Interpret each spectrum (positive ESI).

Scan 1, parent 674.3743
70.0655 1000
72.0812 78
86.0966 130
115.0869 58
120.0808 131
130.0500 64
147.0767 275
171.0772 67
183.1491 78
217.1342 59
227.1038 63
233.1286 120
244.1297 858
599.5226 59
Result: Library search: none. No formula scored well. Low-mass fragments fit 171.0772 C7H11N2O3+, 147.0767 C5H11N2O3+, 130.0500 C5H8NO3+, 120.0808 C8H10N+, 115.0869 C5H11N2O+, 86.0966 C5H12N+, 72.0812 C4H10N+, 70.0655 C4H8N+. RT 4.0 min.

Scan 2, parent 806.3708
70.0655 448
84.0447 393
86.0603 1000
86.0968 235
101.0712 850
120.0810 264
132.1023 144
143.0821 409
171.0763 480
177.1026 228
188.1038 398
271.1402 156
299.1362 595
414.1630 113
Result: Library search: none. No formula scored well. Low-mass fragments fit 171.0763 C7H11N2O3+, 143.0821 C6H11N2O2+, 132.1023 C6H14NO2+, 120.0810 C8H10N+, 101.0712 C4H9N2O+, 86.0968 C5H12N+, 86.0603 C4H8NO+, 84.0447 C4H6NO+, 70.0655 C4H8N+. RT 4.5 min.

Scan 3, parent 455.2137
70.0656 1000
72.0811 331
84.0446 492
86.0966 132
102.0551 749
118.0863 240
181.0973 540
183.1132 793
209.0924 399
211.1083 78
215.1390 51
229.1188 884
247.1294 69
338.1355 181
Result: C20H31N4O8+; most likely C20H30N4O8 as [M+H]+. No structure assigned. Class: Polypeptides. (p = 0.87). RT 4.0 min.
Assigned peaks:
  m/z 70.0656 C4H8N+
  m/z 72.0811 C4H10N+
  m/z 84.0446 C4H6NO+
  m/z 86.0966 C5H12N+
  m/z 102.0551 C4H8NO2+
  m/z 118.0863 C5H12NO2+
  m/z 181.0973 C9H13N2O2+
  m/z 183.1132 C9H15N2O2+
  m/z 209.0924 C10H13N2O3+
  m/z 211.1083 C10H15N2O3+
  m/z 215.1390 C10H19N2O3+
  m/z 229.1188 C10H17N2O4+
  m/z 247.1294 C10H19N2O5+
  m/z 338.1355 C15H20N3O6+
Structure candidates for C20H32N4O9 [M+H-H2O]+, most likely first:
  CC(C)C(NC(=O)C(CCC(=O)O)NC(=O)C1CCCN1C(=O)C(N)CCC(=O)O)C(=O)O (in silico): 10%
  something else: 90%

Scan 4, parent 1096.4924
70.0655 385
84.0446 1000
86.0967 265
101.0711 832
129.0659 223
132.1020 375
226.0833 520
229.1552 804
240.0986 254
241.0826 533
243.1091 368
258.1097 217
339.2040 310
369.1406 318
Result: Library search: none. No formula scored well. Low-mass fragments fit 132.1020 C6H14NO2+, 129.0659 C5H9N2O2+, 101.0711 C4H9N2O+, 86.0967 C5H12N+, 84.0446 C4H6NO+, 70.0655 C4H8N+. RT 4.2 min.

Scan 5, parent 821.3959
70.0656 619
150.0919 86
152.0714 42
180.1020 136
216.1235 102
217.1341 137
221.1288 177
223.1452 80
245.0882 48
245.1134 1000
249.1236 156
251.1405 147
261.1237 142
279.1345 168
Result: Best ion formula, uncertain: C38H57N6O14+. (p = 0.72). RT 4.4 min.
Assigned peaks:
  m/z 70.0656 C4H8N+
  m/z 150.0919 C9H12NO+
  m/z 152.0714 C8H10NO2+
  m/z 180.1020 C10H14NO2+
  m/z 216.1235 C10H18NO4+
  m/z 217.1341 C13H17N2O+
  m/z 221.1288 C12H17N2O2+
  m/z 223.1452 C12H19N2O2+
  m/z 245.0882 C8H13N4O5+
  m/z 245.1134 C10H17N2O5+
  m/z 249.1236 C13H17N2O3+
  m/z 261.1237 C14H17N2O3+
  m/z 279.1345 C14H19N2O4+

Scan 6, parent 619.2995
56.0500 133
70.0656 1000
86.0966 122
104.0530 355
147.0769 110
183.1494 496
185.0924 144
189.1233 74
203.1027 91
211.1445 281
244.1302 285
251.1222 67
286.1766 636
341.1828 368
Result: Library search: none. No formula scored well. Low-mass fragments fit 147.0769 C5H11N2O3+, 86.0966 C5H12N+, 70.0656 C4H8N+, 56.0500 C3H6N+. RT 3.9 min.

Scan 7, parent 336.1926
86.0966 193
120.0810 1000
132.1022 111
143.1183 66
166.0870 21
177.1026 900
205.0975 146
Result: C17H26N3O4+; most likely C17H25N3O4 as [M+H]+. No structure assigned. (p = 1.00). RT 4.4 min.
Assigned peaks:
  m/z 86.0966 C5H12N+
  m/z 120.0810 C8H10N+
  m/z 132.1022 C6H14NO2+
  m/z 143.1183 C7H15N2O+
  m/z 177.1026 C10H13N2O+
  m/z 205.0975 C11H13N2O2+
Structure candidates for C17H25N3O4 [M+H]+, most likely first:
  Gly-Phe-Leu, CC(C)CC(NC(=O)C(Cc1ccccc1)NC(=O)CN)C(=O)O: 20%
  Gly-Phe-Ile, CCC(C)C(NC(=O)C(Cc1ccccc1)NC(=O)CN)C(=O)O: 6%
  Phe-Gly-Leu, CC(C)CC(NC(=O)CNC(=O)C(N)Cc1ccccc1)C(=O)O: 3%
  something else: 71%

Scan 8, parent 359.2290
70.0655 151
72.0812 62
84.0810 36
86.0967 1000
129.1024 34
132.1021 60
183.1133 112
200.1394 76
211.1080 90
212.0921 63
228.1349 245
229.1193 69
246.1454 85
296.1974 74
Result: [M+H]+ of C16H30N4O5; a weak lead is Leu-Asn-Ile, CCC(C)C(NC(=O)C(CC(N)=O)NC(=O)C(N)CC(C)C)C(=O)O or something close to it. (p = 0.52). RT 3.8 min.
Assigned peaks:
  m/z 70.0655 C4H8N+
  m/z 72.0812 C4H10N+
  m/z 86.0967 C5H12N+
  m/z 132.1021 C6H14NO2+
  m/z 183.1133 C9H15N2O2+
  m/z 200.1394 C9H18N3O2+
  m/z 211.1080 C10H15N2O3+
  m/z 212.0921 C10H14NO4+
  m/z 228.1349 C10H18N3O3+
  m/z 229.1193 C10H17N2O4+
  m/z 246.1454 C10H20N3O4+
  m/z 296.1974 C15H26N3O3+ (loss of CH5NO2)
Structure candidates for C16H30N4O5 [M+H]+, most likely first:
  Leu-Asn-Ile, CCC(C)C(NC(=O)C(CC(N)=O)NC(=O)C(N)CC(C)C)C(=O)O: 17%
  Ile-Asn-Ile, CCC(C)C(N)C(=O)NC(CC(N)=O)C(=O)NC(C(=O)O)C(C)CC: 12%
  Ile-Asn-Leu, CCC(C)C(N)C(=O)NC(CC(N)=O)C(=O)NC(CC(C)C)C(=O)O: 7%
  Leu-Asn-Leu, CC(C)CC(N)C(=O)NC(CC(N)=O)C(=O)NC(CC(C)C)C(=O)O: 6%
  something else: 58%

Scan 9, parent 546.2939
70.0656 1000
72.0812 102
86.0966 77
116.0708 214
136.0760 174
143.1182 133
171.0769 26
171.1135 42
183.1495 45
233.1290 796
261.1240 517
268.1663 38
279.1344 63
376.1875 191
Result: [M+H]+ of C27H39N5O7; a weak lead is CC(N)C(=O)NC(C(=O)N1CCCC1C(=O)NC(Cc1ccc(O)cc1)C(=O)N1CCCC1C(=O)O)C(C)C or something close to it. Class: Polypeptides. (p = 0.58). RT 3.9 min.
Assigned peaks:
  m/z 70.0656 C4H8N+
  m/z 72.0812 C4H10N+
  m/z 86.0966 C5H12N+
  m/z 116.0708 C5H10NO2+
  m/z 136.0760 C8H10NO+
  m/z 143.1182 C7H15N2O+
  m/z 171.1135 C8H15N2O2+
  m/z 183.1495 C10H19N2O+
  m/z 233.1290 C13H17N2O2+
  m/z 261.1240 C14H17N2O3+
  m/z 279.1344 C14H19N2O4+
  m/z 376.1875 C19H26N3O5+
Structure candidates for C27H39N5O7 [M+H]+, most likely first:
  CC(N)C(=O)NC(C(=O)N1CCCC1C(=O)NC(Cc1ccc(O)cc1)C(=O)N1CCCC1C(=O)O)C(C)C: 58%
  something else: 42%

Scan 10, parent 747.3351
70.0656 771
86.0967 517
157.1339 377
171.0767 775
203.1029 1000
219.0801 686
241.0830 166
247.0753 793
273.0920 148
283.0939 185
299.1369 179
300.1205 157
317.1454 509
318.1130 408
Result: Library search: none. Candidate ion formulas, none certain: C37H51N2O14+ (score 0.12, explains 91%). Low-mass fragments fit 171.0767 C7H11N2O3+, 157.1339 C8H17N2O+, 86.0967 C5H12N+, 70.0656 C4H8N+. RT 3.9 min.

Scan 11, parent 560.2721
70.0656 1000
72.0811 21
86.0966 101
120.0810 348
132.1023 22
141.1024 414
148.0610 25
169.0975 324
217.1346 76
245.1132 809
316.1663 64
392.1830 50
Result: Likely CC(N)C(=O)N1CCCC1C(=O)NC(Cc1ccccc1)C(=O)N1CCCC1C(=O)NC(CCC(=O)O)C(=O)O or a close isomer (C27H37N5O8, [M+H]+). (p = 0.77). RT 3.9 min.
Assigned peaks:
  m/z 70.0656 C4H8N+
  m/z 86.0966 C5H12N+
  m/z 120.0810 C8H10N+
  m/z 141.1024 C7H13N2O+
  m/z 169.0975 C8H13N2O2+
  m/z 217.1346 C13H17N2O+
  m/z 245.1132 C10H17N2O5+
  m/z 316.1663 C17H22N3O3+
  m/z 392.1830 C19H26N3O6+
Structure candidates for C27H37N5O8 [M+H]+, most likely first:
  CC(N)C(=O)N1CCCC1C(=O)NC(Cc1ccccc1)C(=O)N1CCCC1C(=O)NC(CCC(=O)O)C(=O)O: 77%
  something else: 23%

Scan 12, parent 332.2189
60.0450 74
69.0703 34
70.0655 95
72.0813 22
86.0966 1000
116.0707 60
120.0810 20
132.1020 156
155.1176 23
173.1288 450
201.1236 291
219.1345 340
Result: [M+H]+ of C15H29N3O5; a weak lead is Leu-Ser-Ile, CCC(C)C(NC(=O)C(CO)NC(=O)C(N)CC(C)C)C(=O)O or something close to it. (p = 0.51). RT 3.8 min.
Assigned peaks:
  m/z 60.0450 C2H6NO+
  m/z 70.0655 C4H8N+
  m/z 86.0966 C5H12N+
  m/z 116.0707 C5H10NO2+
  m/z 132.1020 C6H14NO2+
  m/z 173.1288 C8H17N2O2+
  m/z 201.1236 C9H17N2O3+
  m/z 219.1345 C9H19N2O4+
Structure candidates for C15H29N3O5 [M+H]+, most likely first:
  Ile-Ser-Ile, CCC(C)C(N)C(=O)NC(CO)C(=O)NC(C(=O)O)C(C)CC: 11%
  Leu-Ser-Leu, CC(C)CC(N)C(=O)NC(CO)C(=O)NC(CC(C)C)C(=O)O: 6%
  Ile-Ser-Leu, CCC(C)C(N)C(=O)NC(CO)C(=O)NC(CC(C)C)C(=O)O: 4%
  Leu-Ser-Ile, CCC(C)C(NC(=O)C(CO)NC(=O)C(N)CC(C)C)C(=O)O: 4%
  something else: 75%

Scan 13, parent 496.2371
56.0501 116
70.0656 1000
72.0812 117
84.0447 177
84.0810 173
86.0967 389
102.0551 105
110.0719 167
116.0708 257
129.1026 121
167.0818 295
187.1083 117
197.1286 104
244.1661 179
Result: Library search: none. No formula scored well. Low-mass fragments fit 167.0818 C8H11N2O2+, 129.1026 C6H13N2O+, 116.0708 C5H10NO2+, 102.0551 C4H8NO2+, 86.0967 C5H12N+, 84.0810 C5H10N+, 84.0447 C4H6NO+, 72.0812 C4H10N+, 70.0656 C4H8N+, 56.0501 C3H6N+. RT 3.8 min.

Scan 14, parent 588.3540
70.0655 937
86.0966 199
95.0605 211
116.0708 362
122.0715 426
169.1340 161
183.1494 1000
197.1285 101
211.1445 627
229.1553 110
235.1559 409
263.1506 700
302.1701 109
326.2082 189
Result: Best ion formula, uncertain: C29H46N7O6+. A better scan would help confirm this. (p = 0.66). RT 4.3 min.
Assigned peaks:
  m/z 70.0655 C4H8N+
  m/z 86.0966 C5H12N+
  m/z 95.0605 C5H7N2+
  m/z 116.0708 C5H10NO2+
  m/z 122.0715 C6H8N3+
  m/z 169.1340 C9H17N2O+
  m/z 183.1494 C10H19N2O+
  m/z 197.1285 C10H17N2O2+
  m/z 211.1445 C11H19N2O2+
  m/z 229.1553 C11H21N2O3+
  m/z 235.1559 C12H19N4O+
  m/z 263.1506 C13H19N4O2+
  m/z 302.1701 C11H22N6O4+•

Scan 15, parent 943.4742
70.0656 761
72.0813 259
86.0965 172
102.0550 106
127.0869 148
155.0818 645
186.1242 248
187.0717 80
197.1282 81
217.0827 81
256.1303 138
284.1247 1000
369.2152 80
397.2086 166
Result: C40H67N10O16+; most likely C40H66N10O16 as [M+H]+. No structure assigned. (p = 0.74). RT 4.1 min.
Assigned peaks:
  m/z 70.0656 C4H8N+
  m/z 72.0813 C4H10N+
  m/z 86.0965 C5H12N+
  m/z 102.0550 C4H8NO2+
  m/z 127.0869 C6H11N2O+
  m/z 155.0818 C7H11N2O2+
  m/z 186.1242 C8H16N3O2+
  m/z 187.0717 C7H11N2O4+
  m/z 197.1282 C10H17N2O2+
  m/z 284.1247 C12H18N3O5+

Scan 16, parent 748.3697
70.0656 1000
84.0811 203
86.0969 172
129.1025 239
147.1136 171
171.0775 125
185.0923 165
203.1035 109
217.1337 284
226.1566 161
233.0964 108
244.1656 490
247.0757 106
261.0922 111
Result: Likely CSCCC(NC(=O)C(N)CCC(=O)O)C(=O)N1CCCC1C(=O)NC(Cc1ccccc1)C(=O)N1CCCC1C(=O)NC(CCCCN)C(=O)O or a close isomer (C35H53N7O9S, [M+H]+). (p = 0.76). RT 3.9 min.
Assigned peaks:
  m/z 70.0656 C4H8N+
  m/z 84.0811 C5H10N+
  m/z 86.0969 C5H12N+
  m/z 129.1025 C6H13N2O+
  m/z 147.1136 C6H15N2O2+
  m/z 171.0775 C7H11N2O3+
  m/z 185.0923 C8H13N2O3+
  m/z 217.1337 C13H17N2O+
  m/z 244.1656 C11H22N3O3+
Structure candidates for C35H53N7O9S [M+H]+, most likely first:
  CSCCC(NC(=O)C(N)CCC(=O)O)C(=O)N1CCCC1C(=O)NC(Cc1ccccc1)C(=O)N1CCCC1C(=O)NC(CCCCN)C(=O)O: 76%
  something else: 24%

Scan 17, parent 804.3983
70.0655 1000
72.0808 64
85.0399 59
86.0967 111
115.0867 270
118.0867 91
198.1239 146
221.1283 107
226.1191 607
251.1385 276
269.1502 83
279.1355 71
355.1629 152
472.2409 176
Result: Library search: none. No formula scored well. Low-mass fragments fit 118.0867 C5H12NO2+, 115.0867 C5H11N2O+, 86.0967 C5H12N+, 85.0399 C3H5N2O+, 72.0808 C4H10N+, 70.0655 C4H8N+. RT 4.0 min.

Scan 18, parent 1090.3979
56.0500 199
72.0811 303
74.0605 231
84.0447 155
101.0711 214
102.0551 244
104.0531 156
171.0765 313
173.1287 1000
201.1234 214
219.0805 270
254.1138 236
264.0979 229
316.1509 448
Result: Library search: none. No formula scored well. Low-mass fragments fit 173.1287 C8H17N2O2+, 171.0765 C7H11N2O3+, 102.0551 C4H8NO2+, 101.0711 C4H9N2O+, 84.0447 C4H6NO+, 74.0605 C3H8NO+, 72.0811 C4H10N+, 56.0500 C3H6N+. RT 4.4 min.

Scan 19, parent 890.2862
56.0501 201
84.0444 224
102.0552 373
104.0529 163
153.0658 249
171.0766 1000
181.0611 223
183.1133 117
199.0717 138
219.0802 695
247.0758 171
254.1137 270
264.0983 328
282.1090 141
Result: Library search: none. No formula scored well. Low-mass fragments fit 171.0766 C7H11N2O3+, 153.0658 C7H9N2O2+, 102.0552 C4H8NO2+, 84.0444 C4H6NO+, 56.0501 C3H6N+. RT 4.0 min.

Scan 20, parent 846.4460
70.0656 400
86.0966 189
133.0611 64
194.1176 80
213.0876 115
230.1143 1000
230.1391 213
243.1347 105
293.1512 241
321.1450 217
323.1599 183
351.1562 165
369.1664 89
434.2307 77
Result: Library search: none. No formula scored well. Low-mass fragments fit 86.0966 C5H12N+, 70.0656 C4H8N+. RT 4.5 min.

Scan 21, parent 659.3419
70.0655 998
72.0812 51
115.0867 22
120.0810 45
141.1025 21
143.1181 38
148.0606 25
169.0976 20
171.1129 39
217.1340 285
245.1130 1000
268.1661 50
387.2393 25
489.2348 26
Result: Likely CC(NC(=O)C(N)C(C)C)C(=O)N1CCCC1C(=O)NC(Cc1ccccc1)C(=O)N1CCCC1C(=O)NC(CCC(=O)O)C(=O)O or a close isomer (C32H46N6O9, [M+H]+). (p = 0.74). RT 4.4 min.
Assigned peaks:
  m/z 70.0655 C4H8N+
  m/z 72.0812 C4H10N+
  m/z 120.0810 C8H10N+
  m/z 217.1340 C13H17N2O+
  m/z 245.1130 C10H17N2O5+
  m/z 268.1661 C13H22N3O3+
Structure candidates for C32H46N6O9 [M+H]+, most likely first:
  CC(NC(=O)C(N)C(C)C)C(=O)N1CCCC1C(=O)NC(Cc1ccccc1)C(=O)N1CCCC1C(=O)NC(CCC(=O)O)C(=O)O: 74%
  something else: 26%

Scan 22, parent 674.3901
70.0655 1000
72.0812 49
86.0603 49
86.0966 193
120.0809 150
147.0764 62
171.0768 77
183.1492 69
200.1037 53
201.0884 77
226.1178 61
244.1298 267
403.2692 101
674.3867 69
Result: C33H52N7O8+; most likely C33H51N7O8 as [M+H]+. No structure assigned. (p = 0.87). RT 4.1 min.
Assigned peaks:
  m/z 70.0655 C4H8N+
  m/z 72.0812 C4H10N+
  m/z 86.0603 C4H8NO+
  m/z 86.0966 C5H12N+
  m/z 120.0809 C8H10N+
  m/z 147.0764 C5H11N2O3+
  m/z 171.0768 C7H11N2O3+
  m/z 183.1492 C10H19N2O+
  m/z 200.1037 C8H14N3O3+
  m/z 201.0884 C9H9N6+
  m/z 244.1298 C10H18N3O4+
  m/z 403.2692 C21H39O7+
  m/z 674.3867 precursor

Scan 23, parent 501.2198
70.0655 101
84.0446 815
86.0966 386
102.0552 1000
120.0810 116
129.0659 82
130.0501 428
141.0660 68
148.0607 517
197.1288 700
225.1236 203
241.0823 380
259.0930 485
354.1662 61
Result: C21H33N4O10+; most likely C21H32N4O10 as [M+H]+. No structure assigned. (p = 0.88). RT 3.9 min.
Assigned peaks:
  m/z 70.0655 C4H8N+
  m/z 84.0446 C4H6NO+
  m/z 86.0966 C5H12N+
  m/z 102.0552 C4H8NO2+
  m/z 120.0810 C8H10N+
  m/z 129.0659 C5H9N2O2+
  m/z 130.0501 C5H8NO3+
  m/z 141.0660 C6H9N2O2+
  m/z 148.0607 C5H10NO4+
  m/z 197.1288 C10H17N2O2+
  m/z 225.1236 C11H17N2O3+
  m/z 241.0823 C10H13N2O5+
  m/z 259.0930 C10H15N2O6+
  m/z 354.1662 C16H24N3O6+
Structure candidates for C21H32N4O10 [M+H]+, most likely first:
  CC(C)CC(NC(=O)C1CCC(=O)N1)C(=O)NC(CCC(=O)O)C(=O)NC(CCC(=O)O)C(=O)O (in silico): 13%
  CCC(C)C(NC(=O)C1CCC(=O)N1)C(=O)NC(CCC(=O)O)C(=O)NC(CCC(=O)O)C(=O)O (in silico): 5%
  something else: 82%

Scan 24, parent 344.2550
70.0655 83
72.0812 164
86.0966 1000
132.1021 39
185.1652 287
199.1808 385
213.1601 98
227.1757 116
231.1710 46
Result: [M+H]+ of C17H33N3O4; a weak lead is Val-Leu-Ile, CCC(C)C(NC(=O)C(CC(C)C)NC(=O)C(N)C(C)C)C(=O)O or something close to it. (p = 0.51). RT 4.0 min.
Assigned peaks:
  m/z 70.0655 C4H8N+
  m/z 72.0812 C4H10N+
  m/z 86.0966 C5H12N+
  m/z 185.1652 C10H21N2O+
  m/z 199.1808 C11H23N2O+
  m/z 213.1601 C11H21N2O2+
  m/z 227.1757 C12H23N2O2+
  m/z 231.1710 C11H23N2O3+

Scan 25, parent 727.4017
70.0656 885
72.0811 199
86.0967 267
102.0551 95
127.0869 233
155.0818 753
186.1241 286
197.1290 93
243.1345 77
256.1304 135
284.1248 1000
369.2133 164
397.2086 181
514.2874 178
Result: Best ion formula, uncertain: C32H55N8O11+. (p = 0.64). RT 4.3 min.
Assigned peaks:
  m/z 70.0656 C4H8N+
  m/z 72.0811 C4H10N+
  m/z 86.0967 C5H12N+
  m/z 102.0551 C4H8NO2+
  m/z 127.0869 C6H11N2O+
  m/z 155.0818 C7H11N2O2+
  m/z 186.1241 C8H16N3O2+
  m/z 197.1290 C10H17N2O2+
  m/z 243.1345 C11H19N2O4+
  m/z 514.2874 C23H40N5O8+

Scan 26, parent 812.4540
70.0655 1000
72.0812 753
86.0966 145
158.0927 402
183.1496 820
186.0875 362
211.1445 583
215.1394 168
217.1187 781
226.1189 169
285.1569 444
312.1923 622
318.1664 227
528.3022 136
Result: Best ion formula, uncertain: C36H62N9O12+. (p = 0.74). RT 3.9 min.
Assigned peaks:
  m/z 70.0655 C4H8N+
  m/z 72.0812 C4H10N+
  m/z 86.0966 C5H12N+
  m/z 158.0927 C6H12N3O2+
  m/z 183.1496 C10H19N2O+
  m/z 186.0875 C7H12N3O3+
  m/z 211.1445 C11H19N2O2+
  m/z 215.1394 C10H19N2O3+
  m/z 217.1187 C9H17N2O4+
  m/z 226.1189 C10H16N3O3+
  m/z 312.1923 C15H26N3O4+
  m/z 318.1664 C13H24N3O6+

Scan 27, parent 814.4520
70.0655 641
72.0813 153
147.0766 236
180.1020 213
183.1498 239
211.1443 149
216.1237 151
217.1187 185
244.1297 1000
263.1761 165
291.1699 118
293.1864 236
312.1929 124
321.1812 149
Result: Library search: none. No formula scored well. Low-mass fragments fit 147.0766 C5H11N2O3+, 72.0813 C4H10N+, 70.0655 C4H8N+. RT 4.1 min.

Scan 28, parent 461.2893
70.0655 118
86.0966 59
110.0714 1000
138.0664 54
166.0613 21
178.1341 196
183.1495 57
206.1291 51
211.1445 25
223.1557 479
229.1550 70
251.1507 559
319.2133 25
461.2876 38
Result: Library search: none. No formula scored well. Low-mass fragments fit 138.0664 C6H8N3O+, 110.0714 C5H8N3+, 86.0966 C5H12N+, 70.0655 C4H8N+. RT 4.0 min.

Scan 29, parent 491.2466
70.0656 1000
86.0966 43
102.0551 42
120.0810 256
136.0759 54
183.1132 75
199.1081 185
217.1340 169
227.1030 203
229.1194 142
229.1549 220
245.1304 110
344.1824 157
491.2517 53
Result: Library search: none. No formula scored well. Low-mass fragments fit 136.0759 C8H10NO+, 120.0810 C8H10N+, 70.0656 C4H8N+. RT 4.5 min.

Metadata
MS platform: Q Exactive
Preparation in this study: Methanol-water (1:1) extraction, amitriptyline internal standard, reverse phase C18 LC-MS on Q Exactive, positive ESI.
Sample: method: C18 reverse phase, positive ESI, Q Exactive; time: 24 h; run type: medium control; extract: methanol-water (1:1); medium: diluted BHI; setting: anaerobic; treatment: IQ
Dataset: Bacteroides thetaiotaomicron
MassIVE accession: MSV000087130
